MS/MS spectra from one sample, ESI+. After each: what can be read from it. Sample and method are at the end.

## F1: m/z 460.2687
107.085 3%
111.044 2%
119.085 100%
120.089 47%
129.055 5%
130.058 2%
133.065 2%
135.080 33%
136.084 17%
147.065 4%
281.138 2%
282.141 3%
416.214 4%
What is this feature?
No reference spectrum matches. Formula: undetermined. Small ions: 135.080 C9H11O+, 129.055 C6H9O3+, 119.085 C9H11+. tR 8.1 min.

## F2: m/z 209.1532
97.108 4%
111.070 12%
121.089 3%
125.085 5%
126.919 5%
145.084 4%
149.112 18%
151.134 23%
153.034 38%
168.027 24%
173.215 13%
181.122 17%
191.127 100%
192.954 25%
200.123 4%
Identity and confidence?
The ion is C13H21O2+. A better scan would help confirm this. Some main peaks are unassigned, so the spectrum may be mixed. tR 10.2 min.

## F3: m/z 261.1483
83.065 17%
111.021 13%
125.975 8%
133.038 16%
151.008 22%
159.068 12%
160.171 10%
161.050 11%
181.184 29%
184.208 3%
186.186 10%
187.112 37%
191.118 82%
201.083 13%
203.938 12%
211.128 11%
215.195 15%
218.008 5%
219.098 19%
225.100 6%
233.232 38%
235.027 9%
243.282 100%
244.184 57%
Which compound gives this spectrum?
Ion formula probably C16H21O3+. This ion alone may not settle the call. Some main peaks are unassigned, so the spectrum may be mixed. tR 9.5 min.

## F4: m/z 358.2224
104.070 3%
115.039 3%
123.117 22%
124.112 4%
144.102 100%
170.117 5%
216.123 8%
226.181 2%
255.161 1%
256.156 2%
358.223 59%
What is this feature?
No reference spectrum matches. Formula candidates: C18H32NO6+ (96% of fragment height). Under C18H32NO6+: main product ions: 216.123 C10H18NO4+, 170.117 C9H16NO2+, 144.102 C7H14NO2+, 123.117 C9H15+. tR 8.8 min.

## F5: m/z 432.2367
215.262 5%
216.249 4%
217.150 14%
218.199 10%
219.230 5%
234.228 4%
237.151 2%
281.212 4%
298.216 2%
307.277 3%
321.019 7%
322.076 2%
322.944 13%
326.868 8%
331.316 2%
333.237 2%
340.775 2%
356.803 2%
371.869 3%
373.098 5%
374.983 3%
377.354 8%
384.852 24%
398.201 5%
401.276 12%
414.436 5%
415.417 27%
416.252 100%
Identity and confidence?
Ion formula probably C24H34NO6+. This ion alone may not settle the call. Some main peaks are unassigned, so the spectrum may be mixed. tR 8.1 min.

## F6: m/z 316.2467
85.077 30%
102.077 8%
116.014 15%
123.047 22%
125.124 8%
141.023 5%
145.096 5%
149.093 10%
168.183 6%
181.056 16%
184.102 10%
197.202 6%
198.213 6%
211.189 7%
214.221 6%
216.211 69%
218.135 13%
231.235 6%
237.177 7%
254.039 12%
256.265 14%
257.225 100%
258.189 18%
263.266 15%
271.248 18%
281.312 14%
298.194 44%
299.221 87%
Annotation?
The ion is C17H34NO4+. A better scan would help confirm this. Some main peaks are unassigned, so the spectrum may be mixed. tR 6.8 min.

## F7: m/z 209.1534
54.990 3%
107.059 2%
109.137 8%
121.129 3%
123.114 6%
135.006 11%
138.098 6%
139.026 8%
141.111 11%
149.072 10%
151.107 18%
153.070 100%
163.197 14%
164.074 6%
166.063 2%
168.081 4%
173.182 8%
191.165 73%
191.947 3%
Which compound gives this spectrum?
Ion formula probably C13H21O2+. A better scan would help confirm this. Some main peaks are unassigned, so the spectrum may be mixed. tR 8.9 min.

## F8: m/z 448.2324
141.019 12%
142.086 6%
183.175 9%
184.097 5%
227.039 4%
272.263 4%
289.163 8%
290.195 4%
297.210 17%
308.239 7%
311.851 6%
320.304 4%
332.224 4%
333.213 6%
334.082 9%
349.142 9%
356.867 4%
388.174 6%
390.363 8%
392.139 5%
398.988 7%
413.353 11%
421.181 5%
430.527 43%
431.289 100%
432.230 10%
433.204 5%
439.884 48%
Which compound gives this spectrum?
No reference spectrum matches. Formula: undetermined. Small ions: 142.086 C7H12NO2+, 141.019 C6H5O4+. tR 7.7 min.

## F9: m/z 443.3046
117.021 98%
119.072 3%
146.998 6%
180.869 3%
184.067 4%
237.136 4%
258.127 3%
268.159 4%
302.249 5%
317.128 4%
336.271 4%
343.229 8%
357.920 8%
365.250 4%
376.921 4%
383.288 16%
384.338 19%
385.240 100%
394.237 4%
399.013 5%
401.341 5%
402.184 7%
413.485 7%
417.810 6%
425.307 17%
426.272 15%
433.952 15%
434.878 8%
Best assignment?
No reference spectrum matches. Formula candidates: C30H39N2O+ (35% of fragment height). tR 11.1 min.

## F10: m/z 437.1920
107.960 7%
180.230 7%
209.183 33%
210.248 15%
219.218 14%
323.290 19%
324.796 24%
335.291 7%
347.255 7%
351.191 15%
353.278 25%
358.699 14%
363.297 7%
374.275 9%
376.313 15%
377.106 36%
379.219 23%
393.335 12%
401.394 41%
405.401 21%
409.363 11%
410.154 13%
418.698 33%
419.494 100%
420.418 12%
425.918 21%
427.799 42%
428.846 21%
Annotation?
Ion formula probably C24H30NaO6+. Some main peaks are unassigned, so the spectrum may be mixed. tR 10.9 min.

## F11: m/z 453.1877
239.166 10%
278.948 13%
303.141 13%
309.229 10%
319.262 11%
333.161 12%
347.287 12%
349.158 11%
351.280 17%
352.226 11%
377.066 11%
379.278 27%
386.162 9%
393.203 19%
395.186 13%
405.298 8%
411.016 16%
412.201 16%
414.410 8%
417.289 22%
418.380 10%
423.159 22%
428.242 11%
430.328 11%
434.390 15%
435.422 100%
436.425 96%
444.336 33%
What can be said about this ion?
Ion formula probably C24H30NaO7+. tR 9.3 min.

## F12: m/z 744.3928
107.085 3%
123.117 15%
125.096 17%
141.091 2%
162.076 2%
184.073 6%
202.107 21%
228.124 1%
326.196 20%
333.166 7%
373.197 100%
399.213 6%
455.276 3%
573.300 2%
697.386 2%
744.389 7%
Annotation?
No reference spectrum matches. Formula: undetermined. Small ions: 125.096 C8H13O+, 123.117 C9H15+. tR 9.1 min.

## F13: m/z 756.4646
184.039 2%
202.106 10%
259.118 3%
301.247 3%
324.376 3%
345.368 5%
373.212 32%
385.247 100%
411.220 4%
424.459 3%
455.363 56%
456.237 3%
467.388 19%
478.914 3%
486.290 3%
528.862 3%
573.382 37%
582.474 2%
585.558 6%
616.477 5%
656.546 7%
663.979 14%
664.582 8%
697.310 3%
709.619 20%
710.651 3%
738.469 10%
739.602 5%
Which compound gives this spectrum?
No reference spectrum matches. Formula candidates: C36H71NO13P+ (62% of fragment height). tR 9.8 min.

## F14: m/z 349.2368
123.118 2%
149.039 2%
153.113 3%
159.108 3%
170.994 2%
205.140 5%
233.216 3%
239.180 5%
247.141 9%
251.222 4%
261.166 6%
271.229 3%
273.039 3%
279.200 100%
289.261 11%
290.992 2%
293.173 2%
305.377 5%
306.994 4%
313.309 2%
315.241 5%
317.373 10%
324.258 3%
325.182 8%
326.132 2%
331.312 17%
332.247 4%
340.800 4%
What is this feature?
Ion formula probably C21H33O4+. Some main peaks are unassigned, so the spectrum may be mixed. tR 10.0 min.

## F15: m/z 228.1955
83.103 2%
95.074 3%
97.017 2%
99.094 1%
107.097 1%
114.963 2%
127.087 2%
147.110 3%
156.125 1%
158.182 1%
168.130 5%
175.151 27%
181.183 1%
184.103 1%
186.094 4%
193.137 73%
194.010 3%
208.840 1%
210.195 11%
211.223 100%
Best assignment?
Ion formula probably C13H26NO2+. Some main peaks are unassigned, so the spectrum may be mixed. tR 6.4 min.

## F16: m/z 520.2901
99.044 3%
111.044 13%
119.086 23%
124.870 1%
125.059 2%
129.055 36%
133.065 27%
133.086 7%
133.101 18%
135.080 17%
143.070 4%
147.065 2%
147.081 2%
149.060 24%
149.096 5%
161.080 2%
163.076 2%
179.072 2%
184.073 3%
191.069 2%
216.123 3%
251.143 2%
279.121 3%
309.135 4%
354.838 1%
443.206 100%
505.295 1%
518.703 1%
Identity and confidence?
C28H42NO8+; most likely C28H38O8 as [M+NH4]+. No structure assigned. tR 7.8 min.
Assigned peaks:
  443.206 C25H31O7+ loss of C3H11NO
  149.096 C10H13O+
  149.060 C9H9O2+
  143.070 C7H11O3+
  135.080 C9H11O+
  133.101 C10H13+
  133.065 C9H9O+
  129.055 C6H9O3+
  119.086 C9H11+
  111.044 C6H7O2+

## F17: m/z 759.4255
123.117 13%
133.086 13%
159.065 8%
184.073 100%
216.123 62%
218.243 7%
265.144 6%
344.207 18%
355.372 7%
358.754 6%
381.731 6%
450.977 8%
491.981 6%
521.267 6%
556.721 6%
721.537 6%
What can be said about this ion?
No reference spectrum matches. Formula: undetermined. Small ions: 133.086 C6H13O3+, 123.117 C9H15+. tR 10.6 min.

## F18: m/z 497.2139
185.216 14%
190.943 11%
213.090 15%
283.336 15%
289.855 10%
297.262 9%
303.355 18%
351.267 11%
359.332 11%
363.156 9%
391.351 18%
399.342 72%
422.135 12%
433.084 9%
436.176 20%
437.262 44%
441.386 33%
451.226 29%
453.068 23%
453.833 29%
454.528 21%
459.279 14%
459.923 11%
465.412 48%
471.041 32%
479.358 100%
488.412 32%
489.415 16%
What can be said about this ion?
The ion is C26H34NaO8+. A better scan would help confirm this. Some main peaks are unassigned, so the spectrum may be mixed. tR 7.8 min.

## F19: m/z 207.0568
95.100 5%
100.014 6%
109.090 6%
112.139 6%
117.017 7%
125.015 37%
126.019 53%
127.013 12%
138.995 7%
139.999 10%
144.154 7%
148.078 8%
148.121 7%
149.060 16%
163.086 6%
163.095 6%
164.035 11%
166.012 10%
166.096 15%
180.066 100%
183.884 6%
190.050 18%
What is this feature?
The ion is C12H12ClO+. A better scan would help confirm this. Some main peaks are unassigned, so the spectrum may be mixed. tR 6.9 min.

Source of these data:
Source: Papio anubis
MS platform: LTQ Orbitrap Velos (Thermo Scientific)
Sample: material: fetal cardiac tissue
Dataset: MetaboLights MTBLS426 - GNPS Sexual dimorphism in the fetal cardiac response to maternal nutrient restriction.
Tags: Papio anubis
